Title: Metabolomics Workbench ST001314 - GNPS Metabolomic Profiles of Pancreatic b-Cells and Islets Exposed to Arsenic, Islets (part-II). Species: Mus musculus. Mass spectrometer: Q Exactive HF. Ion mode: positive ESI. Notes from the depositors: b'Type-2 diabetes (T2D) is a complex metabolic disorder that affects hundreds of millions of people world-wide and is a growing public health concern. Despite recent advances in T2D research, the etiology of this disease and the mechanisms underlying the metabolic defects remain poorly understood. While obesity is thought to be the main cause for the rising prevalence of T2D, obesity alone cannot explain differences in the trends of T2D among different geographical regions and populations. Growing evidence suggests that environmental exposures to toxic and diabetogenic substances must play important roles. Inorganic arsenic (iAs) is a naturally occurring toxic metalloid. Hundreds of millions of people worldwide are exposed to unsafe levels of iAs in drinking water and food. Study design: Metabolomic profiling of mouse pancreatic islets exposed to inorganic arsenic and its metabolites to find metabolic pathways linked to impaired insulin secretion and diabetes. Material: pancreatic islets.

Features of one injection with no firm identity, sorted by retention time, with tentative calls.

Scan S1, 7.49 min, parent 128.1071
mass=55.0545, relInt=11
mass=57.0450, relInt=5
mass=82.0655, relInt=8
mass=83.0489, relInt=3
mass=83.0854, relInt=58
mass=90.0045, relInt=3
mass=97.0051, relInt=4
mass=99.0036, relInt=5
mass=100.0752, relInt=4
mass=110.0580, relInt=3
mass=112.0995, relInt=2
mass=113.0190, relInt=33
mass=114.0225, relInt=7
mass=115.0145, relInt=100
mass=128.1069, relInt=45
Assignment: Tentative composition C7H14NO+.

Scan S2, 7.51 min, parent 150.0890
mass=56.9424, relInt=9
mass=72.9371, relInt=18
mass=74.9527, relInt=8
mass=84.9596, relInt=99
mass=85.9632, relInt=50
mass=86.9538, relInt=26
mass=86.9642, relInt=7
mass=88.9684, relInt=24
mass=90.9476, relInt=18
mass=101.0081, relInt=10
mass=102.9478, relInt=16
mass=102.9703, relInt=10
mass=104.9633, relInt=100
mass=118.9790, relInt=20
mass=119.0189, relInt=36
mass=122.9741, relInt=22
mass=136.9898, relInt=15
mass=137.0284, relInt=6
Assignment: Tentative composition C7H13NNaO+. This ion alone may not settle the call. Much of the strong signal is not assigned to this ion.

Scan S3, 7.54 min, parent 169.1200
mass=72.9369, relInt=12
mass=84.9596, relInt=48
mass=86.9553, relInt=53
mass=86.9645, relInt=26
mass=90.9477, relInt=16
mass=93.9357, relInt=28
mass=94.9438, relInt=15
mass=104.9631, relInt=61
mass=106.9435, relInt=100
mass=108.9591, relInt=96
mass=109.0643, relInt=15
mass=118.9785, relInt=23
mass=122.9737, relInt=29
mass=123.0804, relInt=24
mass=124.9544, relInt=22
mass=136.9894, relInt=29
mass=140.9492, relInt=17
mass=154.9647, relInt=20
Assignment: Unknown.

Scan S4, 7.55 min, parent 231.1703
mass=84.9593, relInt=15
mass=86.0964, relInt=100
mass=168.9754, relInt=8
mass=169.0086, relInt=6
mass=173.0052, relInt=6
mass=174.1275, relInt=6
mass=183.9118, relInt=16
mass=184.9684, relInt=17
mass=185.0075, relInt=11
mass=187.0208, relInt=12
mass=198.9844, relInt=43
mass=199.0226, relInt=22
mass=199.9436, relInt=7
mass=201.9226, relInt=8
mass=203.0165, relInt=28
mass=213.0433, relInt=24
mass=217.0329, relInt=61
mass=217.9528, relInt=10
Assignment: Tentative composition C11H23N2O3+. Much of the strong signal is not assigned to this ion.

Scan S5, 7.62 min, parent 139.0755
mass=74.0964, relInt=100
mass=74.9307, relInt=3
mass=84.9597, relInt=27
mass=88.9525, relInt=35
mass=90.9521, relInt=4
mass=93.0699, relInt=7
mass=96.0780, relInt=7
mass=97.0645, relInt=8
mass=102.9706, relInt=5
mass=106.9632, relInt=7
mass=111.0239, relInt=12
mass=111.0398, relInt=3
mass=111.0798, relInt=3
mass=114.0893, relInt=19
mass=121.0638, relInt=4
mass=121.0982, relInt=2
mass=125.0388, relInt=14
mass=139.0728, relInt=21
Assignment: The ion is C8H11O2+. May be an in-source fragment. Much of the strong signal is not assigned to this ion.

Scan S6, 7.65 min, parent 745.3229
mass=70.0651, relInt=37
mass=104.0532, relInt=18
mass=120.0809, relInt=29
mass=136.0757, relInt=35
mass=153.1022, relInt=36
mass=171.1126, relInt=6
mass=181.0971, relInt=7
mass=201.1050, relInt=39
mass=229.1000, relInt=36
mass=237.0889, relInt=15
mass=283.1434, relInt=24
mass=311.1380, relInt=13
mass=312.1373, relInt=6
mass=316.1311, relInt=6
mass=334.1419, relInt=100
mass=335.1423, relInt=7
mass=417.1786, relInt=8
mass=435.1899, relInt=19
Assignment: Tentative composition C35H49N6O10S+.
Peak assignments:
229.1000 C10H17N2O2S+
201.1050 C9H17N2OS+
181.0971 C9H13N2O2+
171.1126 C8H15N2O2+
153.1022 C8H13N2O+
136.0757 C8H10NO+
120.0809 C8H10N+
104.0532 C4H10NS+
70.0651 C4H8N+

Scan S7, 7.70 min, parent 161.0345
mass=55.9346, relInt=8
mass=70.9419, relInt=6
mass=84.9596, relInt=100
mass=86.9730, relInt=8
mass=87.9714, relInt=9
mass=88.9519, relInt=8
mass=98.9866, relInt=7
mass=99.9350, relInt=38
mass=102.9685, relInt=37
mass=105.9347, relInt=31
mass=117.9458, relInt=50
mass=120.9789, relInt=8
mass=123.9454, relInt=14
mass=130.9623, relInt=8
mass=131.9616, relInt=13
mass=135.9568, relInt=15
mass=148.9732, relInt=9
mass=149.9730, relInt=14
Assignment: Likely inorganic or metal-containing ion.

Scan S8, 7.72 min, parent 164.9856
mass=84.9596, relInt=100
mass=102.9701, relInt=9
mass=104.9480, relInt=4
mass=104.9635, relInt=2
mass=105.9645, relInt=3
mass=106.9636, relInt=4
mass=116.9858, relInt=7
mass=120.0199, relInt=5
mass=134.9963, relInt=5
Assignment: Likely inorganic or metal-containing ion.

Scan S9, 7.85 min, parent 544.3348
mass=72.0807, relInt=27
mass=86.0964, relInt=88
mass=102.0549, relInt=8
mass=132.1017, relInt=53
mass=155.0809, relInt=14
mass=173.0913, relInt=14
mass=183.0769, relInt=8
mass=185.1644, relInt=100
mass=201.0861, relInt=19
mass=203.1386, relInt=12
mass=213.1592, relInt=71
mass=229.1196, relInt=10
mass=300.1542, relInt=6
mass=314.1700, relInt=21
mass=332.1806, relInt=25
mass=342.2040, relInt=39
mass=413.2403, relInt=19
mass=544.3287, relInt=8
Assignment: Not annotated.

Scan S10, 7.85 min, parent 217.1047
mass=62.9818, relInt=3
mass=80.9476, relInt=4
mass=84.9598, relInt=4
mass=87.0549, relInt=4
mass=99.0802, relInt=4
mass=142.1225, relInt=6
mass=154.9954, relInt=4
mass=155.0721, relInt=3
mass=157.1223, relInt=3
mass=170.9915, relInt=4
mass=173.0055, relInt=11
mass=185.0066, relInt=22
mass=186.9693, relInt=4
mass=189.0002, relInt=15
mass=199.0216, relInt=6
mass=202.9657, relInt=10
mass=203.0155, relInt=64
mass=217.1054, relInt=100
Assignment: Unassigned.

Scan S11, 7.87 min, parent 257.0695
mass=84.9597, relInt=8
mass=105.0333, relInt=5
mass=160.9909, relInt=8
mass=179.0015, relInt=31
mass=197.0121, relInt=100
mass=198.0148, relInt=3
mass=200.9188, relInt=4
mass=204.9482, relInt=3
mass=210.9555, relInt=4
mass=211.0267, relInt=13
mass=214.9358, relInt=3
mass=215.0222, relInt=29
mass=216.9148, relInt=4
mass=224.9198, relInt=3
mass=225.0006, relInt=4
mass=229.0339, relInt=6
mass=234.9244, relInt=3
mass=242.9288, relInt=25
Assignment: Precursor loses C3H6 to 215.0222, C2H6O to 211.0267.

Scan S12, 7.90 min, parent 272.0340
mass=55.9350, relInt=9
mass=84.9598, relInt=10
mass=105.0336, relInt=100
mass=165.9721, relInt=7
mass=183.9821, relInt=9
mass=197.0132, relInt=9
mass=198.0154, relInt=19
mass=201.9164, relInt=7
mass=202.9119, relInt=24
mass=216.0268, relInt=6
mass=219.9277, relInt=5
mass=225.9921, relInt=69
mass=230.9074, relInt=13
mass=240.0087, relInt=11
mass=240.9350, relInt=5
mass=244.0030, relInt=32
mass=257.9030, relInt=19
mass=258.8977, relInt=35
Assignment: Precursor loses C2H4 to 244.0030, CH4O to 240.0087, C2H6O to 225.9921.

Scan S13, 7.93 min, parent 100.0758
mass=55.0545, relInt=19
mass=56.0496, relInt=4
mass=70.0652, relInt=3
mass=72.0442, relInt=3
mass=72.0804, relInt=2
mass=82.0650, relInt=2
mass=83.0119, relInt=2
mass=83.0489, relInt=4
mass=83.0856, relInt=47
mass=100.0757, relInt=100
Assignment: The ion is C5H10NO+.

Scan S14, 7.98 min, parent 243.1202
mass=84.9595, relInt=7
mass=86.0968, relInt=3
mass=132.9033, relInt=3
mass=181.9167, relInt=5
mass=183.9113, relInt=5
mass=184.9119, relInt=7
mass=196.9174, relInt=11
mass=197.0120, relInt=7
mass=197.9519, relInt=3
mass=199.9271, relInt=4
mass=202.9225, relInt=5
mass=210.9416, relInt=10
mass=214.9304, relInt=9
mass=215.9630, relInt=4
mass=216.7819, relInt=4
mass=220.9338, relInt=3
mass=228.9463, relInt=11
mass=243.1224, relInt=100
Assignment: No confident match or formula.

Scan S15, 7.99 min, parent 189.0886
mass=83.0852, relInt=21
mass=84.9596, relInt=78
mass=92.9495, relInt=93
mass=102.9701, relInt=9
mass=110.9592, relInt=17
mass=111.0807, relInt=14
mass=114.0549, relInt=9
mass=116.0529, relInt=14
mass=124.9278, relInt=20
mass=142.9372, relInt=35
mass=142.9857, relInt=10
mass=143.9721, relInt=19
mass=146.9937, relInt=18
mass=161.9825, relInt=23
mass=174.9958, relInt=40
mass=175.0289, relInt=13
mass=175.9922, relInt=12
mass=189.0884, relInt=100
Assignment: Unassigned.

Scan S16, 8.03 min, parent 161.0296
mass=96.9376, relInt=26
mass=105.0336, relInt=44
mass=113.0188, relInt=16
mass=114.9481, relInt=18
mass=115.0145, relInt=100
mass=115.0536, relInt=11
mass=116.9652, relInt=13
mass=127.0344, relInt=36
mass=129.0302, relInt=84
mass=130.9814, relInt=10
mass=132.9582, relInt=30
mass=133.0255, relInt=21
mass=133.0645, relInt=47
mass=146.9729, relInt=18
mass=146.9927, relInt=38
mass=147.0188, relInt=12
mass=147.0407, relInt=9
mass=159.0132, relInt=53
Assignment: Not annotated.

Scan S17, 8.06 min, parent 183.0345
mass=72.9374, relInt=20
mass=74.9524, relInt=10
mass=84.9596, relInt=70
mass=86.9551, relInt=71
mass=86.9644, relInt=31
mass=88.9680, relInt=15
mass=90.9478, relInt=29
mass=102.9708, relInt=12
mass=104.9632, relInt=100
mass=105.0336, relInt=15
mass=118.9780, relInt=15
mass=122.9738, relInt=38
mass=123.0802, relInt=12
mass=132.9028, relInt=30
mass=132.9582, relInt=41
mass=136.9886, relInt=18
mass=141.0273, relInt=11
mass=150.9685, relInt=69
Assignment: Likely inorganic or metal-containing ion.

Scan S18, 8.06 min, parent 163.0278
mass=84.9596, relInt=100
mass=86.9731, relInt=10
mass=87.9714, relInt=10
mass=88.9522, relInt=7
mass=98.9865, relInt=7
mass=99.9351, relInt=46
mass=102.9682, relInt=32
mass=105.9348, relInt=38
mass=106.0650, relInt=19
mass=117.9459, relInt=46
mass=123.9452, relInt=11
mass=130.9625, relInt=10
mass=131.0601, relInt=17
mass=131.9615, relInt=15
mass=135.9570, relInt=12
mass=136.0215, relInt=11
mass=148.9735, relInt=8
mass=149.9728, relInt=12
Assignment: Likely inorganic or metal-containing ion.

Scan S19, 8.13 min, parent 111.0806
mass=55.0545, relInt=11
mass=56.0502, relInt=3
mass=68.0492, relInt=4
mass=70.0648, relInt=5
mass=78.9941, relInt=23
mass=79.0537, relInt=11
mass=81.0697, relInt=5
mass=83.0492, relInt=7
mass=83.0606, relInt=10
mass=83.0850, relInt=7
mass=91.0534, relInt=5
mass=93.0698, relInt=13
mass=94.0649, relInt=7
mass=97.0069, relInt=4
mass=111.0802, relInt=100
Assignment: Precursor loses H2O to 93.0698, CO to 83.0850, C2H4 to 83.0492, CH4O to 79.0537.

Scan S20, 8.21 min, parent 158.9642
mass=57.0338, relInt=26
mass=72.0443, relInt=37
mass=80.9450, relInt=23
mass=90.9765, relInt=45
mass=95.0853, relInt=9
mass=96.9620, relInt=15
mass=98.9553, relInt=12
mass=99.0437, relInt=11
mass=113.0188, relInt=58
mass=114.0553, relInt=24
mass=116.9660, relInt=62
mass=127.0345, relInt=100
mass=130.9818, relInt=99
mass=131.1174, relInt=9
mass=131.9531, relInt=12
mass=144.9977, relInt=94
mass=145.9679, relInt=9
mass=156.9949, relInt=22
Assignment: Precursor loses HCN to 131.9531.

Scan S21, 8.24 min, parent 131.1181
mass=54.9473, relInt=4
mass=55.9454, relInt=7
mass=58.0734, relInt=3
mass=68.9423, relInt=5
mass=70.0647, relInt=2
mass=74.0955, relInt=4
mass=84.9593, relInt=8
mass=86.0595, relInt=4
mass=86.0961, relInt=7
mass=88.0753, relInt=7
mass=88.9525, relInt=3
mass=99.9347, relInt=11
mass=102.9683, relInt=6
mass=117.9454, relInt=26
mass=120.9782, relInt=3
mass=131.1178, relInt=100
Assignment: Tentative composition C6H15N2O+.

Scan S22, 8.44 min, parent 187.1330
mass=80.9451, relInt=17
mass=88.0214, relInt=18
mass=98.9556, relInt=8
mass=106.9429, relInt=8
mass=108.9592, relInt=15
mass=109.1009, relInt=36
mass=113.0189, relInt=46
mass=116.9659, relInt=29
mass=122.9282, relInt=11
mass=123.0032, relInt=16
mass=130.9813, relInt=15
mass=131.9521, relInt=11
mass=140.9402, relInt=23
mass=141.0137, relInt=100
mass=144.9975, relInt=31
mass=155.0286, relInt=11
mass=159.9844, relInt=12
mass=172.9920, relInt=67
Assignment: The ion is C10H19O3+. This ion alone may not settle the call. Much of the strong signal is not assigned to this ion.

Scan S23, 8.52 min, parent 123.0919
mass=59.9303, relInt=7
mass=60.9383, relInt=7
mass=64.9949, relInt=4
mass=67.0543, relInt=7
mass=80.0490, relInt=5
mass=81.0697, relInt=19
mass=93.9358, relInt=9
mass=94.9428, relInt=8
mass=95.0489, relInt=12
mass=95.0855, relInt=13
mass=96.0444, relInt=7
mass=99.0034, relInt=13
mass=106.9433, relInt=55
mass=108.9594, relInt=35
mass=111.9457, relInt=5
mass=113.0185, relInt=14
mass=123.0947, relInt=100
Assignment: Tentative composition C7H11N2+. This spectrum alone may not be enough to confirm it.

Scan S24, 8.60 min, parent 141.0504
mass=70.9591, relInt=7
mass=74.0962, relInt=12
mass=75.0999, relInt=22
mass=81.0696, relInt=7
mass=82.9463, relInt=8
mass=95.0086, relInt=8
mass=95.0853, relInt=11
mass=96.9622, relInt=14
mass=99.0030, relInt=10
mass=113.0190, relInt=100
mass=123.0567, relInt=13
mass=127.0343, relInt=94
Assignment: Precursor loses C2H4 to 113.0190, C3H6 to 99.0030.

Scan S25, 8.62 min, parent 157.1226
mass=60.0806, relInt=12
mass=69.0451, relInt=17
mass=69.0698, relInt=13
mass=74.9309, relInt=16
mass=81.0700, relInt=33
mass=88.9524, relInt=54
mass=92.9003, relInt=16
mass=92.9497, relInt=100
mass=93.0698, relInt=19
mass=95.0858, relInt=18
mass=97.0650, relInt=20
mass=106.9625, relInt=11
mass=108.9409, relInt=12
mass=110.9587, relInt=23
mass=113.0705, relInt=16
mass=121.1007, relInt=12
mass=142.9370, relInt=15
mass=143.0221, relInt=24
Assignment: Likely formula C9H16O2 ([M+H]+, ion C9H17O2+).
